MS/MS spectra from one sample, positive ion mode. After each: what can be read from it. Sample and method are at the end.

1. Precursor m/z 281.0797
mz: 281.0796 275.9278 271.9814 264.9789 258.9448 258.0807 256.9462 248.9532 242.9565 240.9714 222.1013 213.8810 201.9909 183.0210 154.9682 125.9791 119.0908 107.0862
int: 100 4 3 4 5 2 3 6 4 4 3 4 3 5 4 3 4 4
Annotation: Ion formula C15H14NaO4+; adduct and structure open. Another ion of the same compound would help confirm this. Observed at 6.1 min.

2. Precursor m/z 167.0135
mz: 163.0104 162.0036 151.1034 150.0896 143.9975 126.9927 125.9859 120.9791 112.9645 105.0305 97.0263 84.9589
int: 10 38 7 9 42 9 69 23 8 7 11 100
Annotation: Probably not a sample metabolite as such: manganese adduct ion, MnC6H10NO+. Confidence 0.63. Observed at 6.4 min.

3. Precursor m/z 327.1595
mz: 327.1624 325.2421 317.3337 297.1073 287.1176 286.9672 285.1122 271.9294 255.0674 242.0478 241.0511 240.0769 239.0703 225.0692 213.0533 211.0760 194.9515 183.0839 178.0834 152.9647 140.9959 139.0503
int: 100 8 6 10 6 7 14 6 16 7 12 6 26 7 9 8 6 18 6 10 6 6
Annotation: Likely formula C20H22O4 ([M+H]+, ion C20H23O4+). Observed at 6.8 min.

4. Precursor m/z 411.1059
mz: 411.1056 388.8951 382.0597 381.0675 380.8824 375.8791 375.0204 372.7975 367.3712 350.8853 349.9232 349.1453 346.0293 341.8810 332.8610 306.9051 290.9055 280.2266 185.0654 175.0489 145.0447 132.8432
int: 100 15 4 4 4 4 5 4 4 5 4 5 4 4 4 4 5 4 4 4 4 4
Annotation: Ion formula probably C20H20NaO8+. A better scan would help confirm this. Observed at 6.0 min.

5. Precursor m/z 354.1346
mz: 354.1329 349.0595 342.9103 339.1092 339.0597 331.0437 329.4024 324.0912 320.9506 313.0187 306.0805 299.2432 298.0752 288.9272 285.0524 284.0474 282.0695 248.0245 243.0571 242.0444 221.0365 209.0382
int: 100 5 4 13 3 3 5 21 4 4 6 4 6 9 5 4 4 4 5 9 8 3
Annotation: Ion formula C20H20NO5+; adduct and structure open. A better scan would help confirm this. Observed at 6.6 min.

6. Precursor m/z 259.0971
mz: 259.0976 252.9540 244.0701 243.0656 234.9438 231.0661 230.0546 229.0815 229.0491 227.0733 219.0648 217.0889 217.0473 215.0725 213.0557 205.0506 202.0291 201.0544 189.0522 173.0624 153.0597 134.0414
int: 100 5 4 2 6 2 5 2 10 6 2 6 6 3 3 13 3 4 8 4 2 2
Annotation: Ion formula C15H15O4+; adduct and structure open. A better scan would help confirm this. Observed at 6.7 min.

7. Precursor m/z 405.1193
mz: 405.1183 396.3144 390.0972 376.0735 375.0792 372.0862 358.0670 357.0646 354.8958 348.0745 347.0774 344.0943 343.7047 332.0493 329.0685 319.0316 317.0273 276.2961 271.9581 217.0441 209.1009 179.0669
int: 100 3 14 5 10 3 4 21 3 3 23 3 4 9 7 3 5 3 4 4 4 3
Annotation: Likely formula C20H20O9 ([M+H]+, ion C20H21O9+). Observed at 5.9 min.

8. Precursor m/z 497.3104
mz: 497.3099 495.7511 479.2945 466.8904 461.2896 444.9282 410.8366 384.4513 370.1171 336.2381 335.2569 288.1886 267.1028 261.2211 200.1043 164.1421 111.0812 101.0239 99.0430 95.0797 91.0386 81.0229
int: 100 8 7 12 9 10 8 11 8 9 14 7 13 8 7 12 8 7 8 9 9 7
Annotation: Ion formula C27H45O8+; adduct and structure open. A better scan would help confirm this. Observed at 6.9 min.

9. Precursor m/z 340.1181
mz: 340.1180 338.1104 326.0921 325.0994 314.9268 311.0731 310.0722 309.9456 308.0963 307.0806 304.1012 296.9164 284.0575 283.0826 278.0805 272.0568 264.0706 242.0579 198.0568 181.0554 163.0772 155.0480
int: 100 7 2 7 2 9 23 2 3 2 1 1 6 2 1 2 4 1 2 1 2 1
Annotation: Ion formula probably C19H18NO5+. Confidence 0.60. Observed at 5.9 min.
Possible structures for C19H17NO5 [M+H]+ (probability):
  10% COc1c(O)ccc2c(=O)c3c(O)cc4c(c3[nH]c12)C=CC(C)(C)O4
  9% Citracridone III, Cn1c2c(O)c(O)ccc2c(=O)c2c(O)cc3c(c21)C=CC(C)(C)O3
  4% COc1cc2c(cc1O)-c1nccc3c(OC)c(OC)c(OC)c-2c13
  77% none of these
Assigned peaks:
  163.0772 C10H11O2+
  198.0568 C12H8NO2+
  272.0568 C14H10NO5+
  278.0805 C17H12NO3+
  284.0575 C15H10NO5+
  310.0722 C17H12NO5+
  340.1180 precursor

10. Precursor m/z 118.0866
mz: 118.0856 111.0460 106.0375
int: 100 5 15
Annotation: Ion formula probably C5H12NO2+. A better scan would help confirm this. Observed at 6.4 min.

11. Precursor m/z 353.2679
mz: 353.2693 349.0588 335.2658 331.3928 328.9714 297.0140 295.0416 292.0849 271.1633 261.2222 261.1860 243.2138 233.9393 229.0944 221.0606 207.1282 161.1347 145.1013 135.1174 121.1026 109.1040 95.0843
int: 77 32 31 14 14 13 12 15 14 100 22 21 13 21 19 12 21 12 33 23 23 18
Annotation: A weak lead: MG 18:3, C21H36O4, [M+H]+. Some main peaks are unassigned, so the spectrum may be mixed. Observed at 6.2 min.

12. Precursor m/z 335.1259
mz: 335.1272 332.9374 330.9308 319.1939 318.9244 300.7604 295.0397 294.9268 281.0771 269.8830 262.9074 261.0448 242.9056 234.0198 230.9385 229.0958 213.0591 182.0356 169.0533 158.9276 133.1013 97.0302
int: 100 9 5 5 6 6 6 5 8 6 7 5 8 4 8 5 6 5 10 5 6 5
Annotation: Ion formula C19H20NaO4+; adduct and structure open. Another ion of the same compound would help confirm this. Observed at 6.8 min.

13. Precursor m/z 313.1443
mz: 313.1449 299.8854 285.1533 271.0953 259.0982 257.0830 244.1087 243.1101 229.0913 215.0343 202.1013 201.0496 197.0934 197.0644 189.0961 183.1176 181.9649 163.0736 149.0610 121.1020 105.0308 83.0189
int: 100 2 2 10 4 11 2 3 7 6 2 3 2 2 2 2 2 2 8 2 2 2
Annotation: Likely formula C19H20O4 ([M+H]+, ion C19H21O4+). Observed at 6.8 min.

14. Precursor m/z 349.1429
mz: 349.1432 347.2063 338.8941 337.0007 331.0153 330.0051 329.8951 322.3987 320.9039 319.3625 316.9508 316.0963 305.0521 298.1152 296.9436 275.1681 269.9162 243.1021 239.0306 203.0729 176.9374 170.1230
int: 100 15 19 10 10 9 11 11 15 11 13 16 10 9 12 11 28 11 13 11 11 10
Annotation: Ion formula probably C20H22NaO4+. Another ion of the same compound would help confirm this. Some main peaks are unassigned, so the spectrum may be mixed. Observed at 6.5 min.

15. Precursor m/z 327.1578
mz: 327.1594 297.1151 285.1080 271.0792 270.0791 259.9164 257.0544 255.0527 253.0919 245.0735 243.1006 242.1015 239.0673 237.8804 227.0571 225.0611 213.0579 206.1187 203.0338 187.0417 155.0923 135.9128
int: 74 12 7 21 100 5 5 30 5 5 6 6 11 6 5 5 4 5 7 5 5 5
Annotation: Ion formula C20H23O4+; adduct and structure open. A better scan would help confirm this. Some main peaks are unassigned, so the spectrum may be mixed. Observed at 6.2 min.

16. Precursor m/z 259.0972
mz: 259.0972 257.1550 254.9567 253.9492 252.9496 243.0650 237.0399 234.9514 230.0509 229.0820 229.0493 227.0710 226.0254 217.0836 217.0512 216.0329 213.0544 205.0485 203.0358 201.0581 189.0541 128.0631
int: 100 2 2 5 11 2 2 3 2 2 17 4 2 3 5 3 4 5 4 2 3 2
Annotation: [M+H]+ of C15H14O4; a weak lead is Xanthoxyletin, COc1c2c(cc3oc(=O)ccc13)OC(C)(C)C=C2 or something close to it. Likely class: Coumarins and derivatives. Confidence 0.58. Observed at 6.0 min.
Possible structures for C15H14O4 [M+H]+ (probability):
  15% Alloxanthoxyletin, COc1cc2oc(=O)ccc2c2c1C=CC(C)(C)O2
  9% Xanthoxyletin, COc1c2c(cc3oc(=O)ccc13)OC(C)(C)C=C2
  6% 4-methoxy-8,8-dimethylpyrano[2,3-f]chromen-2-one, COc1cc(=O)oc2c3c(ccc12)OC(C)(C)C=C3
  4% 5-Methoxyseselin, COc1cc2c(c3oc(=O)ccc13)C=CC(C)(C)O2
  66% none of these
Assigned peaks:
  189.0541 C11H9O3+
  203.0358 C11H7O4+
  205.0485 C11H9O4+
  213.0544 C13H9O3+
  217.0512 C12H9O4+
  227.0710 C14H11O3+
  229.0493 C13H9O4+
  243.0650 C14H11O4+
  259.0972 precursor

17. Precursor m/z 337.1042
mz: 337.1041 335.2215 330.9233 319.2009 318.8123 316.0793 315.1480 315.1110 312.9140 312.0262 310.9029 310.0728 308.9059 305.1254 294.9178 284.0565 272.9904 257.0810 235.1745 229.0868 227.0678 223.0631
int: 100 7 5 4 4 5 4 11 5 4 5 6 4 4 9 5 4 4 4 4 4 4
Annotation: Ion formula probably C18H18NaO5+. Another ion of the same compound would help confirm this. Observed at 6.0 min.

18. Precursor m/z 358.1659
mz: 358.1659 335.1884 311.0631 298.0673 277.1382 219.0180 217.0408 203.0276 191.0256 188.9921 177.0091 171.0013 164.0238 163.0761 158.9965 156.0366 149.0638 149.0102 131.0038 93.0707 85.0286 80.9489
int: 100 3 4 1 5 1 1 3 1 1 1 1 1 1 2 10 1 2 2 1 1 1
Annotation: Ion formula probably C20H24NO5+. A better scan would help confirm this. Observed at 6.2 min.

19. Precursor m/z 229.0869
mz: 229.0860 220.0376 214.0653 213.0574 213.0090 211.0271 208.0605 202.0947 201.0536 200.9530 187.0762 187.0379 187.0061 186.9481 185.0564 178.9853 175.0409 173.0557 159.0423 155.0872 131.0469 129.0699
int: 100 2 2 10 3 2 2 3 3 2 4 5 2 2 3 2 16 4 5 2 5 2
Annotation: Ion formula C14H13O3+; adduct and structure open. A better scan would help confirm this. Observed at 6.6 min.

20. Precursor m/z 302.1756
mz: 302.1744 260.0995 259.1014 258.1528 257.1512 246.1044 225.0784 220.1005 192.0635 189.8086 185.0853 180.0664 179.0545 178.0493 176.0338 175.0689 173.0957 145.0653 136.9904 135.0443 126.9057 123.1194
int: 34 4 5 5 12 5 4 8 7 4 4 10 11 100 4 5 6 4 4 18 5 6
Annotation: Likely formula C18H23NO3 ([M+H]+, ion C18H24NO3+). Confidence 0.87. Observed at 6.7 min.
Assigned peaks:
  135.0443 C8H7O2+
  173.0957 C12H13O+
  176.0338 C9H6NO3+
  178.0493 C9H8NO3+
  180.0664 C9H10NO3+
  302.1744 precursor

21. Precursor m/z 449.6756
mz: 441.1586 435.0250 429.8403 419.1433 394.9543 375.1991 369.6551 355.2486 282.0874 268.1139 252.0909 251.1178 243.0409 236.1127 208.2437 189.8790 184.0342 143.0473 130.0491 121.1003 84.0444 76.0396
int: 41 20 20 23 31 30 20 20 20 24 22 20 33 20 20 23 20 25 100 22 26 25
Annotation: Low-mass fragments fit 84.0444 C4H6NO+, 76.0396 C2H6NO2+. Possible markers: 84.0444 (glutamate or glutamine fragment). No formula scored well. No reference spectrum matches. Observed at 6.8 min.

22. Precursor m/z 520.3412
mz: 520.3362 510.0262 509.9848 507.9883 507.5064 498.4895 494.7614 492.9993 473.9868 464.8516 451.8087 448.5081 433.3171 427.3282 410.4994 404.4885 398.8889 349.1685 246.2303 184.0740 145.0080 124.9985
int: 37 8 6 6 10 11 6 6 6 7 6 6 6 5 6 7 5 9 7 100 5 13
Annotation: A weak lead: LPC 18:2, C26H50NO7P, [M+H]+. Confidence 0.58. Observed at 6.8 min.
Assigned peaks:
  184.0740 C5H15NO4P+
  520.3362 precursor

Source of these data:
Organism: Citrus sinensis
Instrument: maXis 4G
Preparation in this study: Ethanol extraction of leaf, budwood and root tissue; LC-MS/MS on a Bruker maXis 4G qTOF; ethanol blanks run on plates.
Sample metadata: disease rating: 3.5; material: Leaf; extract: ethanol; genotype: rootstock Swingle; setting: orchard grove; strain: Hamlin scion
Title: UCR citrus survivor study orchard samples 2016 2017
